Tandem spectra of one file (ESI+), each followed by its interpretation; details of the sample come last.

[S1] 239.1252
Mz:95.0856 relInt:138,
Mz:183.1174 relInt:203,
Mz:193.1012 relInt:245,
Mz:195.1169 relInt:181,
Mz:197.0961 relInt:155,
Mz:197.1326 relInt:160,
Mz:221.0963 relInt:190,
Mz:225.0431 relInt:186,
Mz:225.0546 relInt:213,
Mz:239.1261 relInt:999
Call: Tentative composition C11H20NaO4+. This ion alone may not settle the call. Elutes at 1006 s.

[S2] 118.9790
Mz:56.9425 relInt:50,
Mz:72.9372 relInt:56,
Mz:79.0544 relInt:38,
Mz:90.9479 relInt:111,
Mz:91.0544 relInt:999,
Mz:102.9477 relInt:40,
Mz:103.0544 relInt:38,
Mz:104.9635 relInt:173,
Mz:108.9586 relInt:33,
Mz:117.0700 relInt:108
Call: Mass differences fit C2H4 to 90.9479. Elutes at 1006 s.

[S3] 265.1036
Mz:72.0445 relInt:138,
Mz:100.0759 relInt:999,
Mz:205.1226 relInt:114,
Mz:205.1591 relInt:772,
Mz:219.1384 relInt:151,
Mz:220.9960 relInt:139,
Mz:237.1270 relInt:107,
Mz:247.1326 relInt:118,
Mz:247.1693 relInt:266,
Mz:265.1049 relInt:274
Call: Fragments with one fitting formula: 100.0759 C5H10NO+, 72.0445 C3H6NO+. Elutes at 1008 s.

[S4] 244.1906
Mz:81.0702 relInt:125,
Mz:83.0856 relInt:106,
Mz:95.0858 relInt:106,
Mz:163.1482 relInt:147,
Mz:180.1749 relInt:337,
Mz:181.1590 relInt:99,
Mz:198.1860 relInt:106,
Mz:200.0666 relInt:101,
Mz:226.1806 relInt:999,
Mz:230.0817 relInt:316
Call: [M+H]+ of C13H25NO3; a weak lead is N-Undecanoylglycine, CCCCCCCCCCC(=O)NCC(=O)O or something close to it. (p = 0.54). Elutes at 1016 s.
Possible structures for C13H25NO3 [M+H]+ (probability): N-Undecanoylglycine, CCCCCCCCCCC(=O)NCC(=O)O, p=54%; none of these, p=46%
Annotated peaks: 81.0702: C6H9+; 83.0856: C6H11+; 95.0858: C7H11+; 163.1482: C12H19+ loss of CH7NO3; 180.1749: C12H22N+ loss of CH2O2 + H2O; 181.1590: C12H21O+ loss of CH5NO2; 198.1860: C12H24NO+ loss of CH2O2; 226.1806: C13H24NO2+ loss of H2O

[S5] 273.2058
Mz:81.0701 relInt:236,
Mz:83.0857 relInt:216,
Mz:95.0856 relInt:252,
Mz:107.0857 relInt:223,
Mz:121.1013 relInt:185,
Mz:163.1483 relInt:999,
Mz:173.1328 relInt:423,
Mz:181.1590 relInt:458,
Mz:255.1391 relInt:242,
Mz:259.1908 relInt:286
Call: Ion C15H29O4+, likely [M+H]+ of C15H28O4; structure open. Class: Fatty Acyls. (p = 0.97). Elutes at 1018 s.
Possible structures for C15H28O4 [M+H]+ (probability): Dimethyl brassylate, COC(=O)CCCCCCCCCCCC(=O)OC, p=15%; none of these, p=85%
Annotated peaks: 81.0701: C6H9+; 83.0857: C6H11+; 95.0856: C7H11+; 107.0857: C8H11+; 121.1013: C9H13+; 163.1483: C12H19+; 173.1328: C13H17+; 181.1590: C12H21O+ loss of C3H8O3; 259.1908: C14H27O4+ loss of CH2

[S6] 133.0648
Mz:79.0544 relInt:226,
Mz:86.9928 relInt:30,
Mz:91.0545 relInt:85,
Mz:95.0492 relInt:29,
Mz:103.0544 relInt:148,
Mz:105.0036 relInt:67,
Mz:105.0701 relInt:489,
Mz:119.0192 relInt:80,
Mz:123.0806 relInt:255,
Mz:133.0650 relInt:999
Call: Tentative composition C9H9O+. This spectrum alone may not be enough to confirm it. (p = 0.77). Elutes at 1019 s.
Annotated peaks: 79.0544: C6H7+ loss of C3H2O; 91.0545: C7H7+ loss of C2H2O; 95.0492: C6H7O+ loss of C3H2; 103.0544: C8H7+ loss of CH2O; 105.0701: C8H9+ loss of CO; 133.0650: precursor

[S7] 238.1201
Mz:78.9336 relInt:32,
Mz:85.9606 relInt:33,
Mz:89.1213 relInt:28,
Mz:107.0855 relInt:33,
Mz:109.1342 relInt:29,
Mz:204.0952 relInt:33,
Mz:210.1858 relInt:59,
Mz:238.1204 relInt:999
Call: Composition C14H17NNaO+; not identified further. This ion alone may not settle the call. Elutes at 1020 s.

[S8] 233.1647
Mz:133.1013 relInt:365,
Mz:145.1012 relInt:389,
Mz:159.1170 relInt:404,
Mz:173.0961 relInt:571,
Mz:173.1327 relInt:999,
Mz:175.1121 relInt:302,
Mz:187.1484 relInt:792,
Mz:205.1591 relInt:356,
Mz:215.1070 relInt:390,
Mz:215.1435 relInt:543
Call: Tentative composition C14H21N2O+. This ion alone may not settle the call. (p = 0.82). Elutes at 1021 s.
Annotated peaks: 133.1013: C10H13+; 145.1012: C11H13+ loss of C3H8N2O; 159.1170: C12H15+ loss of C2H6N2O; 173.0961: C12H13O+ loss of C2H8N2; 173.1327: C13H17+ loss of CH4N2O; 175.1121: C12H15O+ loss of C2H6N2

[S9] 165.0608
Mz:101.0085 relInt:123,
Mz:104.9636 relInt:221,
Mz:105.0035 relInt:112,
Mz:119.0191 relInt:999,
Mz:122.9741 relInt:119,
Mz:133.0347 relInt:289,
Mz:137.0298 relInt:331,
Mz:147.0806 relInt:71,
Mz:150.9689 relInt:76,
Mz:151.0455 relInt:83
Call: Reads as magnesium adduct ion (MgC4H13O5+). (p = 0.79). Elutes at 1036 s.

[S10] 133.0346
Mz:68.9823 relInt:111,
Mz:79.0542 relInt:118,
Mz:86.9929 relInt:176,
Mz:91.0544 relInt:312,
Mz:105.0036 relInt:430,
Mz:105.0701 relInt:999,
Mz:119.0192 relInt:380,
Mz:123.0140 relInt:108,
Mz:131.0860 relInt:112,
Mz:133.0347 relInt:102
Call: Reads as magnesium adduct ion (MgC3H9O4+). (p = 0.83). Elutes at 1038 s.

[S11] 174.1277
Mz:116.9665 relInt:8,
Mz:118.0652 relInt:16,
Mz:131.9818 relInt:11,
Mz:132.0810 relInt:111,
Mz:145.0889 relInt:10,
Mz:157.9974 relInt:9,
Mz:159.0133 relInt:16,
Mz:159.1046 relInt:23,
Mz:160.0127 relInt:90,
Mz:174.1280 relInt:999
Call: Ion C12H16N+, likely [M+H]+ of C12H15N; structure open. (p = 0.76). Elutes at 1040 s.
Possible structures for C12H15N [M+H]+ (probability): 2,2,4-Trimethyl-1,2-dihydroquinoline, CC1=CC(C)(C)Nc2ccccc21, p=25%; none of these, p=75%
Annotated peaks: 118.0652: C8H8N+ loss of C4H8; 132.0810: C9H10N+ loss of C3H6; 159.1046: C11H13N+•; 174.1280: precursor

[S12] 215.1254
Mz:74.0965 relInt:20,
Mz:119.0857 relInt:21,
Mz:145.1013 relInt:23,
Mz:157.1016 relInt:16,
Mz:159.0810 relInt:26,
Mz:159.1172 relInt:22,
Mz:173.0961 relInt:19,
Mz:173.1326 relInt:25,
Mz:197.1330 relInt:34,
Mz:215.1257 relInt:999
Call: Fragments with one fitting formula: 74.0965 C4H12N+. Elutes at 1041 s.

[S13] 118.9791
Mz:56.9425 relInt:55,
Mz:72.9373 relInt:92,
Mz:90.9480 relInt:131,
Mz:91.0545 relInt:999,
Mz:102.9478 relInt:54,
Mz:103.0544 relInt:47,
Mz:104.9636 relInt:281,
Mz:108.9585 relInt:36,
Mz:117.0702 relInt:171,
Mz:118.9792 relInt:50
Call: Mass differences fit C2H4 to 90.9480. Elutes at 1044 s.

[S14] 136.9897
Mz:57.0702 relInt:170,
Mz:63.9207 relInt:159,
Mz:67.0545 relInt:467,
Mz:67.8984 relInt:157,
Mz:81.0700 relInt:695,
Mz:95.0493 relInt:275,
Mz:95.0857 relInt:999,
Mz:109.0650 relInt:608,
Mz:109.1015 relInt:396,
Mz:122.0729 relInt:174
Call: Unknown. Elutes at 1046 s.

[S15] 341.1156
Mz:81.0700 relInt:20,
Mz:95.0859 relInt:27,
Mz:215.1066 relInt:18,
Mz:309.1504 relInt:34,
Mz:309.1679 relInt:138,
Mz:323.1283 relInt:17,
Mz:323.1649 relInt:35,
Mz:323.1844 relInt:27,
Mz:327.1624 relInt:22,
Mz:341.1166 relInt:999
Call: Tentative composition C18H22KO4+. This ion alone may not settle the call. Elutes at 1047 s.

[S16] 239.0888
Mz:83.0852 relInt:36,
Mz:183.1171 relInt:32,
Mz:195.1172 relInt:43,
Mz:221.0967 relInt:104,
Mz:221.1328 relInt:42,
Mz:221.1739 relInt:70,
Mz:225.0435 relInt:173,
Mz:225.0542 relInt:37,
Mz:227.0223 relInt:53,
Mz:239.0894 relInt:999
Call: Fragments with one fitting formula: 83.0852 C6H11+. Elutes at 1050 s.

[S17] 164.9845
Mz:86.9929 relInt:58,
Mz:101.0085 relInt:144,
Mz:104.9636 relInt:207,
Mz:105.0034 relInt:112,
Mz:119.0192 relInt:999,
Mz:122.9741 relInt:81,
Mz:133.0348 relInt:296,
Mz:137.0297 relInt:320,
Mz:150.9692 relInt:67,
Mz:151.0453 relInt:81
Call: Mass differences fit C2H4O2 to 104.9636. Elutes at 1051 s.

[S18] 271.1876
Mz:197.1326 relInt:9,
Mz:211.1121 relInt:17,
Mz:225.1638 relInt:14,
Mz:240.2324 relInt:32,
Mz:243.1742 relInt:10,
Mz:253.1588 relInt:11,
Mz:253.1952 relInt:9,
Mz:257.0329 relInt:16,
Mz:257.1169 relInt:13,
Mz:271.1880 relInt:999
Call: No annotation. Elutes at 1055 s.

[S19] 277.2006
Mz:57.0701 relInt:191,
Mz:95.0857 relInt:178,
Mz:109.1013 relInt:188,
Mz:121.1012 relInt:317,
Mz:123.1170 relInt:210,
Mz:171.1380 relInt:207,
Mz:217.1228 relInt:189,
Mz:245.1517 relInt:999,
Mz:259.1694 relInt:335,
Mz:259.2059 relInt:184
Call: Fragments with one fitting formula: 123.1170 C9H15+, 95.0857 C7H11+, 57.0701 C4H9+. Elutes at 1060 s.

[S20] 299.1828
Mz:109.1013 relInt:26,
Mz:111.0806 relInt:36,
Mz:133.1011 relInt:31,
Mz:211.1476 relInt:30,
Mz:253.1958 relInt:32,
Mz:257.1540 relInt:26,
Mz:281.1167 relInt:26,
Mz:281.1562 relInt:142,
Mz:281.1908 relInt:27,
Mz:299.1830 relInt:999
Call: Fragments with one fitting formula: 133.1011 C10H13+, 109.1013 C8H13+. Elutes at 1068 s.

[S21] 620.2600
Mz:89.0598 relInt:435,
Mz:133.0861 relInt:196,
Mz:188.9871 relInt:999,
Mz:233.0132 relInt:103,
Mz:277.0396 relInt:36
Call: Fragments with one fitting formula: 133.0861 C6H13O3+, 89.0598 C4H9O2+. Often a marker: 133.0861 (polyethylene glycol unit), 89.0598 (polyethylene glycol unit); isomers are possible. Ranked ion formulas (unconfirmed): C24H48NO13P2+ 0.23. Elutes at 1073 s.

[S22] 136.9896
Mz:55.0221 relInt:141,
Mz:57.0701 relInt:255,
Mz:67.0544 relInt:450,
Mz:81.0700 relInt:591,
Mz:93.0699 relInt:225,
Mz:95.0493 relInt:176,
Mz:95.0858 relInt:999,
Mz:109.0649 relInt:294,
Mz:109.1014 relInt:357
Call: No annotation. Elutes at 1080 s.

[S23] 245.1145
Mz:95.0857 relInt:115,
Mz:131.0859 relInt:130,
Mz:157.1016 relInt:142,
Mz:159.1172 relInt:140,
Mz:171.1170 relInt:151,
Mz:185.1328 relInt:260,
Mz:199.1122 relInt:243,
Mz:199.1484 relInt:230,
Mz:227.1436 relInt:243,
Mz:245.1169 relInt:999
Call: Tentative composition C10H17N2O5+. This spectrum alone may not be enough to confirm it. Elutes at 1082 s.

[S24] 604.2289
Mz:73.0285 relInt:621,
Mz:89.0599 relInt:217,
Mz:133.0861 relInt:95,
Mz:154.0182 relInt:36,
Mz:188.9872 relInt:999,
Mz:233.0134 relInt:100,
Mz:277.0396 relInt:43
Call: Fragments with one fitting formula: 133.0861 C6H13O3+, 89.0599 C4H9O2+, 73.0285 C3H5O2+. Often a marker: 89.0599 (polyethylene glycol unit); isomers are possible. Ranked ion formulas (unconfirmed): C25H44KNO11P+ 0.38. Elutes at 1083 s.

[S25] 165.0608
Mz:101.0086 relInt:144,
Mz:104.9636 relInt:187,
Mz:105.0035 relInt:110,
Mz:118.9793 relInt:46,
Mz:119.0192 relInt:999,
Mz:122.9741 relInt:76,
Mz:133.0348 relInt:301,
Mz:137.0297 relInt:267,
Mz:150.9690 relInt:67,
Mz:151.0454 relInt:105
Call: Reads as magnesium adduct ion (MgC4H13O5+). (p = 0.79). Elutes at 1085 s.

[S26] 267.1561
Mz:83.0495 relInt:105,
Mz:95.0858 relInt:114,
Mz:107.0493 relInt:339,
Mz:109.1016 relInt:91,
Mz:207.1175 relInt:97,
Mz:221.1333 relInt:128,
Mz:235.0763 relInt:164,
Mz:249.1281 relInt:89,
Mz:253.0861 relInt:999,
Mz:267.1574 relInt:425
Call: Fragments with one fitting formula: 109.1016 C8H13+, 95.0858 C7H11+, 83.0495 C5H7O+. Elutes at 1088 s.

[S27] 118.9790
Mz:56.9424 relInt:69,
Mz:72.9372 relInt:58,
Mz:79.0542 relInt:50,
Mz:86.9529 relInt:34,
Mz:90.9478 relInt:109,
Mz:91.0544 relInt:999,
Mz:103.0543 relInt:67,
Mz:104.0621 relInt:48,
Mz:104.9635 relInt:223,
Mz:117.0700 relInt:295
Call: Mass differences fit C2H4 to 90.9478. Elutes at 1088 s.

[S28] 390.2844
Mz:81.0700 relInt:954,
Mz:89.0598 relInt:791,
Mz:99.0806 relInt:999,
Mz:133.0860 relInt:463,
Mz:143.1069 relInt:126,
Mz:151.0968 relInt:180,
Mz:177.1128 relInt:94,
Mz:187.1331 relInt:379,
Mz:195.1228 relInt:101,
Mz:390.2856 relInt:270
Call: [M+NH4]+ of C20H36O6; best candidate, uncertain: 2,5,8,15,18,21-hexaoxatricyclo[20.4.0.09,14]hexacosane, C1CCC2OCCOCCOC3CCCCC3OCCOCCOC2C1. (p = 0.53). Elutes at 1096 s.
Possible structures for C20H36O6 [M+NH4]+ (probability): 2,5,8,15,18,21-hexaoxatricyclo[20.4.0.09,14]hexacosane, C1CCC2OCCOCCOC3CCCCC3OCCOCCOC2C1, p=53%; 2,5,8,14,17,20-hexaoxatricyclo[19.3.1.19,13]hexacosane, C1CC2CC(C1)OCCOCCOC1CCCC(C1)OCCOCCO2, p=8%; none of these, p=39%
Annotated peaks: 81.0700: C6H9+; 89.0598: C4H9O2+; 99.0806: C6H11O+; 133.0860: C6H13O3+; 143.1069: C8H15O2+; 151.0968: C6H15O4+; 177.1128: C8H17O4+; 187.1331: C10H19O3+; 195.1228: C8H19O5+; 390.2856: precursor

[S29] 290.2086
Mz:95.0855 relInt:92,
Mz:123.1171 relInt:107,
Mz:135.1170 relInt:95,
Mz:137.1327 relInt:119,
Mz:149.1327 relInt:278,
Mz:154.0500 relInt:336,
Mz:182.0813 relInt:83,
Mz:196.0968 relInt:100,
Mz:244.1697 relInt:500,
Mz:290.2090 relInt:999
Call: Tentative composition C16H29NNaO2+. This ion alone may not settle the call. Elutes at 1099 s.

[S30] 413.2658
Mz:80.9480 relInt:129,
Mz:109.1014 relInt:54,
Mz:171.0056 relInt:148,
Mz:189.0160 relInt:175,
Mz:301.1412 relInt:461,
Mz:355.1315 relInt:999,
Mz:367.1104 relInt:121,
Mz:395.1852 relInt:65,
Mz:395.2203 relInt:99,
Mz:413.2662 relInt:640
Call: Composition C24H38NaO4+; not identified further. Elutes at 1108 s.

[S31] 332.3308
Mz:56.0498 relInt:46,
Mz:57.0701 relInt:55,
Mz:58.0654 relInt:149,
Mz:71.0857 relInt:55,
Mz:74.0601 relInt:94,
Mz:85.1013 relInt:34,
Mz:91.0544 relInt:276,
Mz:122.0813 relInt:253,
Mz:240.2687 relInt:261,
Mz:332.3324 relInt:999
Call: [M]+ of C23H42N; probably Benzyl-dimethyl-tetradecylammonium, CCCCCCCCCCCCCC[N+](C)(C)Cc1ccccc1 or a near isomer. (p = 0.83). Elutes at 1109 s.
Possible structures for C23H42N [M]+ (probability): Benzyl-dimethyl-tetradecylammonium, CCCCCCCCCCCCCC[N+](C)(C)Cc1ccccc1, p=83%; none of these, p=17%
Annotated peaks: 56.0498: C3H6N+; 57.0701: C4H9+; 58.0654: C3H8N+; 71.0857: C5H11+; 85.1013: C6H13+; 91.0544: C7H7+; 240.2687: C16H34N+ loss of C7H8; 332.3324: precursor

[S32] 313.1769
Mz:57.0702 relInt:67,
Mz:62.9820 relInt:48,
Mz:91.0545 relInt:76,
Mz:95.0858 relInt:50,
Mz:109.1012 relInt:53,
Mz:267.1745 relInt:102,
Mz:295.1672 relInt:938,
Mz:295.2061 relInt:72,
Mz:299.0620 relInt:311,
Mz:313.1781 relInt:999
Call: Tentative composition C18H26NaO3+. This ion alone may not settle the call. (p = 0.53). Elutes at 1116 s.
Annotated peaks: 57.0702: C4H9+; 91.0545: C7H7+; 95.0858: C7H11+; 109.1012: C8H13+; 295.1672: C18H24NaO2+ loss of H2O; 313.1781: precursor

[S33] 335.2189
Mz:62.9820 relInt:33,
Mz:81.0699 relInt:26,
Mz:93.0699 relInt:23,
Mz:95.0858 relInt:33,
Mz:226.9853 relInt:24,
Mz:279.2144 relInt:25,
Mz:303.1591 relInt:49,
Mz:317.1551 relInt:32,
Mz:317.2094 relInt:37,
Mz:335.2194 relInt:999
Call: Tentative composition C18H32NaO4+. This ion alone may not settle the call. Elutes at 1130 s.

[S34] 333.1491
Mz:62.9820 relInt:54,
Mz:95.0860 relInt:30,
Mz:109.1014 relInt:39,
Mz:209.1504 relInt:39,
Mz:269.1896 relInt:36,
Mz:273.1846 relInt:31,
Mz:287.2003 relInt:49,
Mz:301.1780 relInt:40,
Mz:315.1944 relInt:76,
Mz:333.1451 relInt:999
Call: Fragments with one fitting formula: 109.1014 C8H13+, 95.0860 C7H11+. Elutes at 1132 s.

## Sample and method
Mass spectrometer: Q Exactive HF
Preparation in this study: 1 L river water, solid-phase extraction on HLB disks, eluted with organic solvents, dried and resuspended in acetonitrile/water 10:90. LC-HRMS on Q Exactive HF, positive mode.
Study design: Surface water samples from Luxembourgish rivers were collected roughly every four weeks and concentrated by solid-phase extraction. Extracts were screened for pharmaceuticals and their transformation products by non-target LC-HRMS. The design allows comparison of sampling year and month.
Material: river surface water
Extract: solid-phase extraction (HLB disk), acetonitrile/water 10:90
Method: LC-HRMS Q Exactive HF, positive mode
Setting: river, Luxembourg monitoring
Data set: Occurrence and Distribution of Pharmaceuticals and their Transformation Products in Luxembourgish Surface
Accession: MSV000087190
